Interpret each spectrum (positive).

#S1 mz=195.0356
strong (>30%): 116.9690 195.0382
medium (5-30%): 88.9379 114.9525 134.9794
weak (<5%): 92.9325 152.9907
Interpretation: Reads as inorganic or metal-containing ion. (p = 0.80). Observed at 1.9 min.

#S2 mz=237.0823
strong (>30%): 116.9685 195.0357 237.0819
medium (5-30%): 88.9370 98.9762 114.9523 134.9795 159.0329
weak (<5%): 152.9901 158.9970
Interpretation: Reads as calcium adduct ion (CaC8H21O3S+). (p = 0.93). Observed at 1.9 min.

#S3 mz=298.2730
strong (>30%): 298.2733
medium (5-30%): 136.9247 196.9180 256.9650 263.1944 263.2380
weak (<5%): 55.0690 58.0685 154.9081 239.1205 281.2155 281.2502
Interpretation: Composition C18H36NO2+; not identified further. Observed at 1.9 min.

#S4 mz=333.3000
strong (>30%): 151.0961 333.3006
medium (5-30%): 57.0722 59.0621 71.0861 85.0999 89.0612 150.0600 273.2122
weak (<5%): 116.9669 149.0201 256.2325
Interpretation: Ion formula probably C19H41O4+. A better scan would help confirm this. Observed at 1.9 min.

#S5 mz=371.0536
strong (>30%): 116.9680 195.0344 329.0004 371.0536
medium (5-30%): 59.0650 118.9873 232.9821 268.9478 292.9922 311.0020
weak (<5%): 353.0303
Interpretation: Reads as metal adduct ion. (p = 0.78). Observed at 2.0 min.

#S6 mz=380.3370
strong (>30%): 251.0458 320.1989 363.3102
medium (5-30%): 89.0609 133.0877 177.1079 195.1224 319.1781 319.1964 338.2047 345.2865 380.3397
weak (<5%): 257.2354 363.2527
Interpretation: Ion formula probably C20H46NO5+. A better scan would help confirm this. Observed at 2.0 min.

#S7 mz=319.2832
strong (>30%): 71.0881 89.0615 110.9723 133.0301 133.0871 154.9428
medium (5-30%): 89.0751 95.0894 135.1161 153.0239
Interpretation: Ion formula probably C18H39O4+. Observed at 2.0 min.

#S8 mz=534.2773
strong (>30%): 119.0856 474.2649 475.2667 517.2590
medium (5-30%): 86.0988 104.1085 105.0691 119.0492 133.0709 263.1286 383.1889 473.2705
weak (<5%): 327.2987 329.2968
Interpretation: Small ions: 119.0856 C9H11+, 105.0691 C8H9+. No confident formula. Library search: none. Observed at 2.0 min.

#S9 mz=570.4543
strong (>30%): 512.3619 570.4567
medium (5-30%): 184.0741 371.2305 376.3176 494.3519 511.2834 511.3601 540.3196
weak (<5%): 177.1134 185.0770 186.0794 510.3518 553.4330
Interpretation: C29H64NO9+; most likely C29H60O9 as [M+NH4]+. No structure assigned. Some main peaks are unassigned, so the spectrum may be mixed. Observed at 2.0 min.

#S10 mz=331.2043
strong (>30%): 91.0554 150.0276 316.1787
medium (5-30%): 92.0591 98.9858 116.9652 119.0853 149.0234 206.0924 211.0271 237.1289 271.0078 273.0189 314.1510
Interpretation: Composition C24H27O+; not identified further. Another ion of the same compound would help confirm this. Some main peaks are unassigned, so the spectrum may be mixed. Observed at 2.1 min.

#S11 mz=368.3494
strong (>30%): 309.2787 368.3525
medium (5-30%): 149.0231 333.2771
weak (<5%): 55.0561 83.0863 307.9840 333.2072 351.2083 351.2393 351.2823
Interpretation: Losses from the precursor: C3H9N to 309.2787. Formula candidates: C23H46NO2+ 0.32. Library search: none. Observed at 2.1 min.

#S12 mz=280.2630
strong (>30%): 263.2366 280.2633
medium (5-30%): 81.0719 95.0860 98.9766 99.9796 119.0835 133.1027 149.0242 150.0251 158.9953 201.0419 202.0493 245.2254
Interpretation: Composition C18H34NO+; not identified further. Observed at 2.2 min.

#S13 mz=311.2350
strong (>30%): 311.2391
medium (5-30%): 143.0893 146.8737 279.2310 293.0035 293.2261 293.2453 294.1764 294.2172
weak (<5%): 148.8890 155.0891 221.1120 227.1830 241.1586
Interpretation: Ion formula probably C22H31O+. Observed at 2.2 min.

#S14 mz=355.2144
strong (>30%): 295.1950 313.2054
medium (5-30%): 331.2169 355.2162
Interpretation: Losses from the precursor: C2H2O to 313.2054, C2H4O2 to 295.1950. Formula candidates: C17H31N4O2S+ 0.09. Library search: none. Observed at 2.3 min.

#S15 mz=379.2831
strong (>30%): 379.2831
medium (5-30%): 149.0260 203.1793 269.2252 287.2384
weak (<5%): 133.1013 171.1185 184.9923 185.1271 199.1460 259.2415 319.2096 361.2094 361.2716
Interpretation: Formula candidates: C23H39O4+ 0.91. Under C23H39O4+: assigned ions: 287.2384 C20H31O+, 269.2252 C20H29+, 259.2415 C19H31+, 203.1793 C15H23+, 133.1013 C10H13+. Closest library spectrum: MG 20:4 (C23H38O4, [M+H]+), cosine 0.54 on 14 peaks; too weak to name it. Observed at 2.3 min.

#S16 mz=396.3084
strong (>30%): 269.2272 [C20H29+ (C3H13NO4 lost)] 287.2370 [C20H31O+ (C3H11NO3 lost)] 295.1943 313.2052 379.2860 [C23H39O4+ (NH3 lost)] 396.3136 [C23H42NO4+ precursor]
medium (5-30%): 119.0861 [C9H11+] 133.1016 [C10H13+] 149.0258 171.1173 [C13H15+] 175.1507 189.1626 203.1790 [C15H23+ (C8H19NO4 lost)] 355.2169
Interpretation: Composition C23H42NO4+; not identified further. Class: Glycerolipids. (p = 1.00). Observed at 2.3 min.

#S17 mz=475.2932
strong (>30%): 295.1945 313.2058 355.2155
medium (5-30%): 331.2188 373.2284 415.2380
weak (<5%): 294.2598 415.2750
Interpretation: Formula candidates: C30H39N2O3+ 0.53. If right, neutral C30H38N2O3, [M+H]+. Under C30H39N2O3+: assigned ions: 415.2380 C27H31N2O2+, 373.2284 C25H29N2O+, 355.2155 C25H27N2+, 331.2188 C23H27N2+. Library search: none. Observed at 2.3 min.

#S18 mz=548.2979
strong (>30%): 489.2894 [C31H39NO4+•] 531.2678
medium (5-30%): 104.1081 119.0873 343.3060 397.1989 [C24H29O5+ (C9H13NO lost)] 488.2692 488.2897 [C32H40O4+•] 507.2009 548.2960 [C33H42NO6+ precursor]
weak (<5%): 146.9828 487.2695 488.0338 490.2312
Interpretation: Ion formula probably C33H42NO6+. A better scan would help confirm this. (p = 0.88). Observed at 2.3 min.

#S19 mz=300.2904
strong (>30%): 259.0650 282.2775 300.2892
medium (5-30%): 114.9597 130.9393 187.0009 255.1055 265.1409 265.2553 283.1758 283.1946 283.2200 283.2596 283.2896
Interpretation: Composition C18H38NO2+; not identified further. A better scan would help confirm this. Observed at 2.5 min.

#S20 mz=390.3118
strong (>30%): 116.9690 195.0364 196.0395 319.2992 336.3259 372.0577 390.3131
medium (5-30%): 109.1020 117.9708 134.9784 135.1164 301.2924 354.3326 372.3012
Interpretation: Small ions: 135.1164 C10H15+, 109.1020 C8H13+. No confident formula. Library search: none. Observed at 2.5 min.

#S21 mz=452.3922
strong (>30%): 239.1495 [C10H23O6+] 435.3679 [C24H51O6+ (NH3 lost)] 452.3935 [C24H54NO6+ precursor]
medium (5-30%): 89.0621 133.0866 417.3379
weak (<5%): 149.0247 177.1088 195.0377 195.1229 271.9384 417.2928
Interpretation: C24H54NO6+; most likely C24H50O6 as [M+NH4]+. No structure assigned. A better scan would help confirm this. (p = 0.89). Observed at 2.7 min.
Possible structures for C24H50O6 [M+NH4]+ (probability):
  CCCCCCCCCCCCCCOCCOCCOCCOCCOCCO: 0.48
  none of these: 0.52

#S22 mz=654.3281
strong (>30%): 581.2400 [C29H43O8P2+ (C4H11N lost)] 637.3027 [C33H51O8P2+ (NH3 lost)]
medium (5-30%): 525.1782 [C25H35O8P2+ (C8H19N lost)] 654.3281 [C33H54NO8P2+ precursor]
weak (<5%): 337.0229 393.0854
Interpretation: Tentatively CC(C)(C)c1ccc(OP2(=O)OCC3(CO2)COP(=O)(Oc2ccc(C(C)(C)C)cc2C(C)(C)C)OC3)c(C(C)(C)C)c1 (C33H50O8P2, [M+NH4]+). (p = 0.51). Observed at 2.7 min.
Possible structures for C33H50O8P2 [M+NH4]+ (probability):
  CC(C)(C)c1ccc(OP2(=O)OCC3(CO2)COP(=O)(Oc2ccc(C(C)(C)C)cc2C(C)(C)C)OC3)c(C(C)(C)C)c1: 0.51
  none of these: 0.49

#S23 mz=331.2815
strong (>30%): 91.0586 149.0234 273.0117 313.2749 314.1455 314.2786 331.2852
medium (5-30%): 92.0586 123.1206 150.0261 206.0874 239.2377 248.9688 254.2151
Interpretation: Ion formula probably C19H39O4+. A better scan would help confirm this. Observed at 2.7 min.

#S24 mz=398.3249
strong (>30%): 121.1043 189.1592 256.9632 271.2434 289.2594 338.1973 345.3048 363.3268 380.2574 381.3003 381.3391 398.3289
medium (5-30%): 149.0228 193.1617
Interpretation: Ion formula probably C23H44NO4+. Observed at 2.7 min.

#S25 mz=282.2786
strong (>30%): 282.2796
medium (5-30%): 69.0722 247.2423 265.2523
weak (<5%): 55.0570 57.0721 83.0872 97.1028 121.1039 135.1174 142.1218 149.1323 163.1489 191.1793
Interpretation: C18H36NO+; most likely C18H35NO as [M+H]+. No structure assigned. Observed at 2.8 min.

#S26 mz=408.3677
strong (>30%): 391.3421 [C22H47O5+ (NH3 lost)]
medium (5-30%): 89.0613 133.0856 149.0282 195.1225 [C8H19O5+] 348.2270 391.2722 408.3620
weak (<5%): 89.0726 177.1132 177.1252 251.0438
Interpretation: Tentatively 2-[2-[2-(2-tetradecoxyethoxy)ethoxy]ethoxy]ethanol, CCCCCCCCCCCCCCOCCOCCOCCOCCO or a related isomer (C22H46O5, [M+NH4]+). Class: Organooxygen compounds. (p = 0.60). Observed at 2.8 min.
Possible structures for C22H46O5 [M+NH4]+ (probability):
  2-[2-[2-(2-tetradecoxyethoxy)ethoxy]ethoxy]ethanol, CCCCCCCCCCCCCCOCCOCCOCCOCCO: 0.60
  none of these: 0.40

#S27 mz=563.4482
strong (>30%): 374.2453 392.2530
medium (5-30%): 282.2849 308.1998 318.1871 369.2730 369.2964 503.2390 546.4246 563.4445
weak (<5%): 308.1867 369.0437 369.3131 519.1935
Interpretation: Losses from the precursor: NH3 to 546.4246. Formula candidates: C32H59N4O4+ 0.24; C30H60N4NaO4+ 0.09. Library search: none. Observed at 2.8 min.

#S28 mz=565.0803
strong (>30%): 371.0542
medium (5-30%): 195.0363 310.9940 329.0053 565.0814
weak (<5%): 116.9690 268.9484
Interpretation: Formula candidates: C16H27N2O16P2+ 0.21. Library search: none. Observed at 2.8 min.

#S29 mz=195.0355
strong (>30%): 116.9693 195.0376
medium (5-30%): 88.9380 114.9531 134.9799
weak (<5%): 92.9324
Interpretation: Reads as inorganic or metal-containing ion. (p = 0.80). Observed at 2.8 min.

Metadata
Sample origin: Mus musculus
Sample metadata: method: positive ion mode; genotype: db/m control; material: Kidney; health: control
Project: Metabolomics Workbench ST000667 - GNPS - Diabetic Microvascular Plasma/Tissue Comparison
MassIVE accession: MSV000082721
